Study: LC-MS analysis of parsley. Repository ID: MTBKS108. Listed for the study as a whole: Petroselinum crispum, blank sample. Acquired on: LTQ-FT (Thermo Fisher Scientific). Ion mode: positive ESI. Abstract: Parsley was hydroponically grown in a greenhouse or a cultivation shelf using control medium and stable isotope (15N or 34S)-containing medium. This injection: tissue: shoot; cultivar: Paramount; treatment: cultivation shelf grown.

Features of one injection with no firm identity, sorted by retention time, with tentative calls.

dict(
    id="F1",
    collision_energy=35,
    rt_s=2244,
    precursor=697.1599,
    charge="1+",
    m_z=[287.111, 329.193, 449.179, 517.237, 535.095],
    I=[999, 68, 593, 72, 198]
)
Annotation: Candidate ion formulas, none certain: C22H39N2O19P2+ 0.10.

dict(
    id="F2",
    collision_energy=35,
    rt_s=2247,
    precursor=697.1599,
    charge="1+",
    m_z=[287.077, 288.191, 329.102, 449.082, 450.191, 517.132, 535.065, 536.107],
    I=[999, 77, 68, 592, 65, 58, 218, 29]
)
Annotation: Candidate ion formulas, none certain: C24H34N4O18P+ 0.25.

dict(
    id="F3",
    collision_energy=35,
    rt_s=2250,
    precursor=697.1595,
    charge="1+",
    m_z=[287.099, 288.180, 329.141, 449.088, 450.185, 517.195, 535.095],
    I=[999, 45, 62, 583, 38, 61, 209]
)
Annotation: Candidate ion formulas, none certain: C24H34N4O18P+ 0.10.

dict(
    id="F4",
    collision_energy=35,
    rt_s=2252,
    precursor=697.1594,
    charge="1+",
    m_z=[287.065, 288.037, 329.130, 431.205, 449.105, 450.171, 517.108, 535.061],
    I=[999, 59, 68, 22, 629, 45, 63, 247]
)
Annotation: Candidate ion formulas, none certain: C24H34N4O18P+ 0.24.

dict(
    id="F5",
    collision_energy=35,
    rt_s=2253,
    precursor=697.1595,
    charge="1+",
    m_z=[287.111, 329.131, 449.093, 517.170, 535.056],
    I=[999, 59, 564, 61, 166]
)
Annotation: Candidate ion formulas, none certain: C34H33O14S+ 0.10.

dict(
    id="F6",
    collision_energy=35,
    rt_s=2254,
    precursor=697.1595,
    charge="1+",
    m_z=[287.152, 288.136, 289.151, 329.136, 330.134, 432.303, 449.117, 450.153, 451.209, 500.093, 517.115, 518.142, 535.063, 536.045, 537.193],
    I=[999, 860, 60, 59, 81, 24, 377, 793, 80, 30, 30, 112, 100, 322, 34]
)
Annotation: Likely formula C30H33O19 ([M]+, ion C30H33O19+). Class: Flavonoids. A better scan would help confirm this. (p = 0.80).
Peak assignments: 536.045 C22H16O16+•; 518.142 C25H26O12+•; 450.153 C22H26O10+•; 288.136 C17H20O4+•

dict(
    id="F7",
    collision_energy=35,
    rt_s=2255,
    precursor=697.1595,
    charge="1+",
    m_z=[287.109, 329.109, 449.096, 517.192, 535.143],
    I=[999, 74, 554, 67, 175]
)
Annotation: Best ion formula, uncertain: C30H33O19+. A better scan would help confirm this.

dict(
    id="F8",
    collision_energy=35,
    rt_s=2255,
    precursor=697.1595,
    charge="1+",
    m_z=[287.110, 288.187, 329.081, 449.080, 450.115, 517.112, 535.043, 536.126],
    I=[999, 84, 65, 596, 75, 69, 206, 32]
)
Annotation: Best ion formula, uncertain: C30H33O19+. A better scan would help confirm this. Much of the strong signal is not assigned to this ion.

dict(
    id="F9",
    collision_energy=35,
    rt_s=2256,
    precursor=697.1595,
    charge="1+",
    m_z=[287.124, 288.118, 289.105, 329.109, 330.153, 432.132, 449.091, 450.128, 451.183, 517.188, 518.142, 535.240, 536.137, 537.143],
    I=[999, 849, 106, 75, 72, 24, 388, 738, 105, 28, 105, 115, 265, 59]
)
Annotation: Best ion formula, uncertain: C30H33O19+. A better scan would help confirm this.

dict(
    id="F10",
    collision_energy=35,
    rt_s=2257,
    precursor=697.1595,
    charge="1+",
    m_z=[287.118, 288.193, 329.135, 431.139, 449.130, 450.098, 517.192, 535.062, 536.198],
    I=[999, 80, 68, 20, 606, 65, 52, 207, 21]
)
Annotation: Best ion formula, uncertain: C30H33O19+. A better scan would help confirm this. Much of the strong signal is not assigned to this ion.

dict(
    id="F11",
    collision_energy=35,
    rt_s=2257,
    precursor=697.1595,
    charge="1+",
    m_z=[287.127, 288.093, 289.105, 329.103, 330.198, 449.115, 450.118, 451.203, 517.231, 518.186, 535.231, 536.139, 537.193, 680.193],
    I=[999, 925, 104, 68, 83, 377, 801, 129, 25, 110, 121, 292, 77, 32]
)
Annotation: Likely formula C30H33O19 ([M]+, ion C30H33O19+). A better scan would help confirm this. (p = 0.80).
Peak assignments: 536.139 C21H28O16+•; 449.115 C14H25O16+; 329.103 C18H17O6+; 288.093 C23H12+•; 287.127 C17H19O4+

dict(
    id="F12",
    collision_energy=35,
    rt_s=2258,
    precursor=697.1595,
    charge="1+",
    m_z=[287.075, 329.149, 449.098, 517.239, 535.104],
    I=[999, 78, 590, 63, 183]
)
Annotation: Likely formula C30H33O19 ([M]+, ion C30H33O19+). Class: Flavonoids. A better scan would help confirm this. (p = 0.80).
Peak assignments: 287.075 C12H15O8+

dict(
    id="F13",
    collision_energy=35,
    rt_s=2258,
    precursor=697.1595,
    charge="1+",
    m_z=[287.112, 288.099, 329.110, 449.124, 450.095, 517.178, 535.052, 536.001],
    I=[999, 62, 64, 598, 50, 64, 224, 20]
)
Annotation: Likely formula C30H33O19 ([M]+, ion C30H33O19+). Class: Flavonoids. A better scan would help confirm this. (p = 0.80).
Peak assignments: 449.124 C25H21O8+; 287.112 C13H19O7+

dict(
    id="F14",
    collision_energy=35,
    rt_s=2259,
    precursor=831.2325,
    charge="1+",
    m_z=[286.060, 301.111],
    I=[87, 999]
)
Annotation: Best ion formula, uncertain: C39H43O20+. A better scan would help confirm this.

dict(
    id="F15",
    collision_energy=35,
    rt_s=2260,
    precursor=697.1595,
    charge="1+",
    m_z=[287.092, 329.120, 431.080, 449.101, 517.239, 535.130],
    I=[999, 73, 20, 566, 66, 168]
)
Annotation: Likely formula C30H33O19 ([M]+, ion C30H33O19+). Class: Flavonoids. A better scan would help confirm this. (p = 0.80).
Peak assignments: 535.130 C21H27O16+; 287.092 C16H15O5+

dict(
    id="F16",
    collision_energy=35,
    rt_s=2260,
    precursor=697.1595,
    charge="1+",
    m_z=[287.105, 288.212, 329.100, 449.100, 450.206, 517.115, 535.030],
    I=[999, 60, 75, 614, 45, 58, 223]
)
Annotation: Best ion formula, uncertain: C30H33O19+. A better scan would help confirm this.

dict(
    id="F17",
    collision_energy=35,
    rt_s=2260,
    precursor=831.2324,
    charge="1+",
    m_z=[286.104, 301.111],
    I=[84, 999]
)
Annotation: Best ion formula, uncertain: C39H43O20+. A better scan would help confirm this.

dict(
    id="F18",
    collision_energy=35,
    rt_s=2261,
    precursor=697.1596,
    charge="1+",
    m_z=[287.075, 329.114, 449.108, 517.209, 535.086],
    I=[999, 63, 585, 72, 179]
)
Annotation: Likely formula C30H33O19 ([M]+, ion C30H33O19+). Class: Flavonoids. A better scan would help confirm this. (p = 0.80).
Peak assignments: 535.086 C27H19O12+; 449.108 C21H21O11+; 287.075 C12H15O8+

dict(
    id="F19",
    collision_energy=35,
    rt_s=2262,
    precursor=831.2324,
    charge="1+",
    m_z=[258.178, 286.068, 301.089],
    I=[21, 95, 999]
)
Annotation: Best ion formula, uncertain: C39H43O20+. A better scan would help confirm this.

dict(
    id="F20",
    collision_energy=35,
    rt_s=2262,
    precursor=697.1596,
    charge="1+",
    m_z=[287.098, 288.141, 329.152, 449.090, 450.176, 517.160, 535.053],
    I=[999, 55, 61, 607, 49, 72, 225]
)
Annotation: Likely formula C30H33O19 ([M]+, ion C30H33O19+). Class: Flavonoids. A better scan would help confirm this. (p = 0.80).
Peak assignments: 329.152 C23H21O2+; 287.098 C9H19O10+

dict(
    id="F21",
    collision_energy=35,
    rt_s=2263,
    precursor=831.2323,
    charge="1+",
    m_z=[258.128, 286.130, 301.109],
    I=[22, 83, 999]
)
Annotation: Best ion formula, uncertain: C39H43O20+. A better scan would help confirm this.

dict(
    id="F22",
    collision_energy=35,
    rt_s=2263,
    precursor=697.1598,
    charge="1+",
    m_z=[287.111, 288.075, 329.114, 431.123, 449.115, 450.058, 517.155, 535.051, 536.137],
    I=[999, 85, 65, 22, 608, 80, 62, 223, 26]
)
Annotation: Best ion formula, uncertain: C30H33O19+. A better scan would help confirm this.
